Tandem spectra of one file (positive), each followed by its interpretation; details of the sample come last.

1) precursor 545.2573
mz 545.2571 abund 1000 = precursor / mz 413.2143 abund 41 = C19H34NaO8+ loss of C5H8O4 /
mz 335.0945 abund 34 / mz 177.0547 abund 28 = C10H9O3+ /
mz 147.0443 abund 16 = C9H7O2+ / mz 145.0282 abund 13 = C9H5O2+ /
mz 85.0292 abund 9 = C4H5O2+ / mz 91.0547 abund 9 = C7H7+ /
mz 189.0549 abund 9 = C11H9O3+ / mz 98.9757 abund 7
Call: Tentative composition C24H42NaO12+. Energy setting: 27.5.

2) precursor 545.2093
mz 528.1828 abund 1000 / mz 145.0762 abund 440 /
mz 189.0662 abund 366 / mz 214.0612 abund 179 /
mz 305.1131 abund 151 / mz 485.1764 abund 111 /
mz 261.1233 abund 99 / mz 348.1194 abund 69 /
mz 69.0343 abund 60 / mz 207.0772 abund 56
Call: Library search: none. Formula candidates: C22H33N4O12+ (score 0.84, explains 88%). Assuming C22H33N4O12+: peaks explained: 528.1828 C22H30N3O12+, 485.1764 C21H29N2O11+, 348.1194 C16H18N3O6+, 305.1131 C15H17N2O5+, 261.1233 C14H17N2O3+, 214.0612 C11H8N3O2+, 207.0772 C10H11N2O3+, 189.0662 C10H9N2O2+, 145.0762 C9H9N2+, 69.0343 C4H5O+. Mass differences fit NH3 to 528.1828. Energy setting: 27.5.

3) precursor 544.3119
mz 299.1490 abund 1000 = C15H23O6+ / mz 211.1329 abund 979 = C12H19O3+ /
mz 509.2743 abund 952 = C27H41O9+ loss of H2O + NH3 / mz 81.0342 abund 816 = C5H5O+ /
mz 285.1697 abund 810 = C15H25O5+ / mz 133.1014 abund 575 = C10H13+ /
mz 91.0548 abund 561 = C7H7+ / mz 81.0705 abund 518 = C6H9+ /
mz 193.1223 abund 515 = C12H17O2+ / mz 105.0704 abund 440 = C8H9+
Call: Tentative composition C27H46NO10+. Energy setting: 27.5.

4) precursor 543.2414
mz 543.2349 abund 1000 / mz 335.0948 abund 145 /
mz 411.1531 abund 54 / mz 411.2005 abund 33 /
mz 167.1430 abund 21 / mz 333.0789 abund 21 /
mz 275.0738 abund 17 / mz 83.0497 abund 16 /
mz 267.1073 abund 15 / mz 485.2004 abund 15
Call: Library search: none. No formula scored well. Mass differences fit C5H8O4 to 411.2005. Low-mass fragments fit 167.1430 C11H19O+, 83.0497 C5H7O+. Energy setting: 27.5.

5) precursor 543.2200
mz 543.2209 abund 1000 = precursor / mz 189.0549 abund 63 = C11H9O3+ /
mz 98.9761 abund 18 / mz 286.0704 abund 18 /
mz 177.0553 abund 17 = C10H9O3+ / mz 129.0338 abund 12 = C9H5O+ /
mz 237.0283 abund 11 / mz 411.1714 abund 11 /
mz 219.0175 abund 10 / mz 85.0288 abund 9 = C4H5O2+
Call: Tentative composition C27H36NaO10+. Energy setting: 27.5.

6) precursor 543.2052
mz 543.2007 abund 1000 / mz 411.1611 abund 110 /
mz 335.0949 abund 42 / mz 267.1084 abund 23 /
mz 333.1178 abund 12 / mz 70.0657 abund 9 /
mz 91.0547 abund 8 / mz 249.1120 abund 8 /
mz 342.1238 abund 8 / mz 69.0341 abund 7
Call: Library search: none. No formula scored well. Low-mass fragments fit 91.0547 C7H7+, 70.0657 C4H8N+, 69.0341 C4H5O+. Energy setting: 27.5.

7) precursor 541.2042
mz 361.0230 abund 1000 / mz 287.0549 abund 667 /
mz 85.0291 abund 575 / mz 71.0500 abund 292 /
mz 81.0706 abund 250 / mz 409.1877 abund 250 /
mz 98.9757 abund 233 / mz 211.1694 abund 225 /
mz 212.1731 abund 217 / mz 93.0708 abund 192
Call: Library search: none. No formula scored well. Low-mass fragments fit 85.0291 C4H5O2+. Energy setting: 27.5.

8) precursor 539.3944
mz 227.1279 abund 1000 = C12H19O4+ / mz 313.2737 abund 975 = C19H37O3+ /
mz 521.3840 abund 704 = C31H53O6+ loss of H2O / mz 283.1539 abund 582 = C15H23O5+ /
mz 163.1119 abund 524 = C11H15O+ / mz 95.0861 abund 448 = C7H11+ /
mz 135.1170 abund 403 = C10H15+ / mz 57.0708 abund 349 = C4H9+ /
mz 93.0705 abund 331 = C7H9+ / mz 81.0706 abund 287 = C6H9+
Call: Tentative composition C31H55O7+. Energy setting: 27.5.

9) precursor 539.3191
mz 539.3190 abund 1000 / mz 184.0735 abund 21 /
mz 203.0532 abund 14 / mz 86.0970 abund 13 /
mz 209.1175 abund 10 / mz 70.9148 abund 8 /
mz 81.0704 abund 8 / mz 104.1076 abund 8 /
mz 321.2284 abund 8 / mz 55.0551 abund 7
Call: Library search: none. No formula scored well. Low-mass fragments fit 104.1076 C5H14NO+, 86.0970 C5H12N+, 81.0704 C6H9+. Energy setting: 27.5.

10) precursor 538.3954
mz 341.3051 abund 1000 = C21H41O3+ loss of C6H15NO6 / mz 57.0708 abund 451 = C4H9+ /
mz 71.0864 abund 366 = C5H11+ / mz 95.0861 abund 278 = C7H11+ /
mz 267.2685 abund 270 = C18H35O+ / mz 81.0705 abund 230 = C6H9+ /
mz 85.1018 abund 217 = C6H13+ / mz 359.3156 abund 165 = C21H43O4+ loss of C6H13NO5 /
mz 67.0551 abund 128 = C5H7+ / mz 109.1017 abund 115 = C8H13+
Call: Probably MGMG 18:0, C27H52O9, as [M+NH4]+. Energy setting: 27.5.

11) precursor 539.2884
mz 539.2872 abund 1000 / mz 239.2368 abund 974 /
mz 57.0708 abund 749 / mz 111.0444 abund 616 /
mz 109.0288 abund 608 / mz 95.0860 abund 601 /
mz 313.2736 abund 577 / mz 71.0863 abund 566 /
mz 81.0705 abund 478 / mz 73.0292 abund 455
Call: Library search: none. No formula scored well. Low-mass fragments fit 111.0444 C6H7O2+, 109.0288 C6H5O2+, 95.0860 C7H11+, 81.0705 C6H9+. Energy setting: 27.5.

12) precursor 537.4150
mz 519.4050 abund 1000 = C32H55O5+ loss of H2O / mz 313.2737 abund 739 = C19H37O3+ /
mz 79.0550 abund 649 = C6H7+ / mz 281.1748 abund 618 = C16H25O4+ /
mz 93.0704 abund 579 = C7H9+ / mz 67.0551 abund 519 = C5H7+ /
mz 91.0548 abund 513 = C7H7+ / mz 81.0706 abund 429 = C6H9+ /
mz 95.0862 abund 390 = C7H11+ / mz 57.0708 abund 374 = C4H9+
Call: Tentative composition C32H57O6+. Energy setting: 27.5.

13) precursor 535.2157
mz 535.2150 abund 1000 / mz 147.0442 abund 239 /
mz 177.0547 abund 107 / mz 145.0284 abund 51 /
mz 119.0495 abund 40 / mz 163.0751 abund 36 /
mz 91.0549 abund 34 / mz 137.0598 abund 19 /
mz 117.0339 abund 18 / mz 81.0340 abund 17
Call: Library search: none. Formula candidates: C25H36NaO11+ (score 0.09, explains 83%). Low-mass fragments fit 91.0549 C7H7+, 81.0340 C5H5O+. Energy setting: 27.5.

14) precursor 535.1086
mz 287.0550 abund 1000 = C15H11O6+ / mz 85.0291 abund 108 = C4H5O2+ /
mz 127.0392 abund 89 = C6H7O3+ / mz 81.0342 abund 74 = C5H5O+ /
mz 69.0343 abund 63 = C4H5O+ / mz 109.0288 abund 62 = C6H5O2+ /
mz 87.0083 abund 51 = C3H3O3+ / mz 159.0290 abund 42 = C6H7O5+ /
mz 97.0290 abund 35 / mz 153.0185 abund 32
Call: Likely UNII-Y21Y84KXUM, O=C(O)CC(=O)OCC1OC(Oc2c(-c3ccc(O)cc3)oc3cc(O)cc(O)c3c2=O)C(O)C(O)C1O or a close isomer (C24H22O14, [M+H]+). Energy setting: 27.5.
Structure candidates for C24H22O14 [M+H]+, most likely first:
- UNII-Y21Y84KXUM, O=C(O)CC(=O)OCC1OC(Oc2c(-c3ccc(O)cc3)oc3cc(O)cc(O)c3c2=O)C(O)C(O)C1O, p=0.76
- none of these, p=0.24

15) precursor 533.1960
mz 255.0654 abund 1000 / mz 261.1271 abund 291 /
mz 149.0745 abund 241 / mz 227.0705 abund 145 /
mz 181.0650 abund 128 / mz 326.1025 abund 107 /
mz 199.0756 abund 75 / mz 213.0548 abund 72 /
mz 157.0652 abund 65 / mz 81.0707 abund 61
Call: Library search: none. Formula candidates: C26H33N2O8S+ (score 0.17, explains 89%). Energy setting: 27.5.

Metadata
Species named by the depositors: Gardenia jasminoides
Mass spectrometer: Q Exactive
Project: Reference metabolome of Gardenia jasminoides, several tissues, redundant spectra removed
